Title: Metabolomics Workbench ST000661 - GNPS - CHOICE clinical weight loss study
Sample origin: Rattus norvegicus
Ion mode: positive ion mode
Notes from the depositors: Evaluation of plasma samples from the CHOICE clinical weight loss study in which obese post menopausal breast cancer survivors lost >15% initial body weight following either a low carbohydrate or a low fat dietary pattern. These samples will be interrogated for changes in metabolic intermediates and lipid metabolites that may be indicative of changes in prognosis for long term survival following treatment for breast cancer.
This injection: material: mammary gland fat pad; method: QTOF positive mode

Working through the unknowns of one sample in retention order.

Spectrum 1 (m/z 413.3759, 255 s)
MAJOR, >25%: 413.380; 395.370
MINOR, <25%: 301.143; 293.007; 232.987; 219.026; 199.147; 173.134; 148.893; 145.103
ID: Tentative composition C29H49O+. This scan alone may not settle the call.

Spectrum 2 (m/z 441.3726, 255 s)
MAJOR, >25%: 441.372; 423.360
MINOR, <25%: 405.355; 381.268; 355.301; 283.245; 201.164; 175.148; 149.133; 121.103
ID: Ion formula C30H49O2+; adduct and structure open.

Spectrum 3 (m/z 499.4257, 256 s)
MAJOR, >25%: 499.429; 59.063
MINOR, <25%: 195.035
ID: Ion formula C32H55N2O2+; adduct and structure open. This ion alone may not settle the call.

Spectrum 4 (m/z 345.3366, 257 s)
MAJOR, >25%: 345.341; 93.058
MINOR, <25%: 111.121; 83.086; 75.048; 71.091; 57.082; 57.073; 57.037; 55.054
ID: Low-mass fragments fit 83.086 C6H11+, 55.054 C4H7+.

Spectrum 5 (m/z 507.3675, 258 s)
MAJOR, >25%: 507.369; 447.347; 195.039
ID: Tentative composition C30H51O6+. This scan alone may not settle the call.
Annotated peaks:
  m/z 507.369 C30H51O6+ precursor
  m/z 447.347 C28H47O4+ loss of C2H4O2

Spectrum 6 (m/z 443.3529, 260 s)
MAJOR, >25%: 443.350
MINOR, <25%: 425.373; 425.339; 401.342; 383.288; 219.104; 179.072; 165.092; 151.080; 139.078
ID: Ion formula C29H47O3+; adduct and structure open. This scan alone may not settle the call.

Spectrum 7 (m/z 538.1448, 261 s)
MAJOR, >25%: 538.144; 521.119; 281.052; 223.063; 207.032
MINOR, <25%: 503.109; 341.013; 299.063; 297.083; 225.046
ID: Mass differences fit NH3 to 521.119, H2O + NH3 to 503.109.

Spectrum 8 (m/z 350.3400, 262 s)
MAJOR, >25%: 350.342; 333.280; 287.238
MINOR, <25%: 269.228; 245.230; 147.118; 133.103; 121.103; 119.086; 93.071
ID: Low-mass fragments fit 119.086 C9H11+, 93.071 C7H9+.
